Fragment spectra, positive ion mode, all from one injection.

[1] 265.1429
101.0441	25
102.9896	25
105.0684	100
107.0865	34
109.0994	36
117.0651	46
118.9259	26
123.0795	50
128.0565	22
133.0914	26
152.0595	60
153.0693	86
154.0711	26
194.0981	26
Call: Tentative composition C15H21O4+. Much of the strong signal is not assigned to this ion. Retention 1639 s.

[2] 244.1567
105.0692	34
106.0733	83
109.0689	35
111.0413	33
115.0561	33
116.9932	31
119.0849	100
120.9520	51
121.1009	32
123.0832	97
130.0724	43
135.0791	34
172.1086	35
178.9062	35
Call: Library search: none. Formula: undetermined. By mass alone: 121.1009 C9H13+. Retention 1640 s.

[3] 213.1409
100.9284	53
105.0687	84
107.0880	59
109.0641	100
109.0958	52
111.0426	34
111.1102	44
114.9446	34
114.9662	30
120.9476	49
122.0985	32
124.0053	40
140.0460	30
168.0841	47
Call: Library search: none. Formula: undetermined. Neutral losses: C2H7N to 168.0841. Retention 1641 s.

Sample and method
Listed for the study as a whole: rat, mouse
Acquired on: 6530 QTOF/MS
Preparation in this study: Plasma samples from orally dosed animals analysed by LC-MS/MS on an Agilent 6530 QTOF.
Material: plasma
Project: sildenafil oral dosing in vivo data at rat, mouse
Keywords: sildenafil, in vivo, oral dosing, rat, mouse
